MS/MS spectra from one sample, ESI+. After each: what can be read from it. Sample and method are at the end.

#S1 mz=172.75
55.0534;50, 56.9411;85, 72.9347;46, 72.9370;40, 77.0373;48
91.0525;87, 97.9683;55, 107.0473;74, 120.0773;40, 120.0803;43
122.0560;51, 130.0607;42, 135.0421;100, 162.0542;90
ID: No formula scored well. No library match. It comes off at 641 s.

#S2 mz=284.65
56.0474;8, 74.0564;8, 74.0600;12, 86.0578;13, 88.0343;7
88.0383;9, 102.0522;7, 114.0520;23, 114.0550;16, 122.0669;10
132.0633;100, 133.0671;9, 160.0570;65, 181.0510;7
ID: Low-mass fragments fit 74.0600 C3H8NO+. No formula scored well. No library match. It comes off at 642 s.

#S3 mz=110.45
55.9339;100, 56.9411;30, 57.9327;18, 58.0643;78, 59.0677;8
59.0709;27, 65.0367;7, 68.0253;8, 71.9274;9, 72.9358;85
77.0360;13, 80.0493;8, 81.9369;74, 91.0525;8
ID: No formula scored well. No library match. It comes off at 642 s.

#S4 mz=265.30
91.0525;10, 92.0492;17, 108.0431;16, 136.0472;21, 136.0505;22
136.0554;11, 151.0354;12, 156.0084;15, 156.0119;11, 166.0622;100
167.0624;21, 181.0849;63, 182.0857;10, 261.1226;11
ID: No formula scored well. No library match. It comes off at 642 s.

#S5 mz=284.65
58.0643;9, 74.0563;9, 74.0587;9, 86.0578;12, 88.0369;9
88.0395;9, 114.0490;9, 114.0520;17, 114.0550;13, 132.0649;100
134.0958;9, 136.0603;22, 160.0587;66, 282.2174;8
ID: No formula scored well. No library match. It comes off at 642 s.

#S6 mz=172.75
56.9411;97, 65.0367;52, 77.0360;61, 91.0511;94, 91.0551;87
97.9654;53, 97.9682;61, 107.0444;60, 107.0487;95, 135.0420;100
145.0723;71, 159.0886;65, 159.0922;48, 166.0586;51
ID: No formula scored well. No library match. It comes off at 643 s.

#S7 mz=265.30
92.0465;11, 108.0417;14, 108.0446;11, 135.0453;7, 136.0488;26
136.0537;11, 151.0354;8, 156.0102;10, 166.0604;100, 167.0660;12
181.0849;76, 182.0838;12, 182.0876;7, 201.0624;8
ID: No formula scored well. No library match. It comes off at 643 s.

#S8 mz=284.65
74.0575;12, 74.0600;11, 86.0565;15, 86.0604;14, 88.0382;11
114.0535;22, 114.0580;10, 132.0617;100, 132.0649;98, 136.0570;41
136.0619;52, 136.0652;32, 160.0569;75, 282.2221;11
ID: Low-mass fragments fit 74.0600 C3H8NO+. No formula scored well. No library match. It comes off at 643 s.

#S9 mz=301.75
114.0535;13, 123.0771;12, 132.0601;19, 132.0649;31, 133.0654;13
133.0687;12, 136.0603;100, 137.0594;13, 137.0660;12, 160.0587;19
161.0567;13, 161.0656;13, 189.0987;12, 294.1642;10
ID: No formula scored well. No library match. It comes off at 643 s.

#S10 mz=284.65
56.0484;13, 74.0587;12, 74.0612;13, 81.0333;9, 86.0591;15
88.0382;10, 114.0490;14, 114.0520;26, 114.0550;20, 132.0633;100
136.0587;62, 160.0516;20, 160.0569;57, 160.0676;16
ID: Low-mass fragments fit 81.0333 C5H5O+. No formula scored well. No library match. It comes off at 644 s.

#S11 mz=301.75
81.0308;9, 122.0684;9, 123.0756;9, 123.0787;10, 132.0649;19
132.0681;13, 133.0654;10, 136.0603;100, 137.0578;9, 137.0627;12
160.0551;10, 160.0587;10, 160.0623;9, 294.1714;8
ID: No formula scored well. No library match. It comes off at 644 s.

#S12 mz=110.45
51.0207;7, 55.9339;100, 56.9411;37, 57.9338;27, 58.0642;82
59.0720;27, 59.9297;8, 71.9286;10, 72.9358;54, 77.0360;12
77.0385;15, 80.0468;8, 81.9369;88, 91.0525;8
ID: No formula scored well. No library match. It comes off at 644 s.

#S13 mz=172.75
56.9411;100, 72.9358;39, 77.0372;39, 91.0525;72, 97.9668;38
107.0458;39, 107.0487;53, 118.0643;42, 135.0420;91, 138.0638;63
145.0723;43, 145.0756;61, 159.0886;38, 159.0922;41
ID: No formula scored well. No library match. It comes off at 644 s.

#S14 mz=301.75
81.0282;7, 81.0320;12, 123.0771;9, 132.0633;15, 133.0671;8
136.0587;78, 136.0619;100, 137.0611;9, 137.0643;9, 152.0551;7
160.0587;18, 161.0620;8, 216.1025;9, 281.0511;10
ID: No formula scored well. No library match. It comes off at 644 s.

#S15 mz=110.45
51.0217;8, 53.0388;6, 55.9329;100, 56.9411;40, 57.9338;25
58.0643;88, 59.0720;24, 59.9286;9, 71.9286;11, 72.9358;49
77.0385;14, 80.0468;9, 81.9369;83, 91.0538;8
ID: No formula scored well. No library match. It comes off at 645 s.

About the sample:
Source given for the study: Water
Study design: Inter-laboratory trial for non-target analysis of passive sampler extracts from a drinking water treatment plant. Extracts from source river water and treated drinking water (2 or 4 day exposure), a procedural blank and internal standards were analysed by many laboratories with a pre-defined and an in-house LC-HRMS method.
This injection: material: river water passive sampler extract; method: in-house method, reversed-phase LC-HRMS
Keywords: Network
Accession: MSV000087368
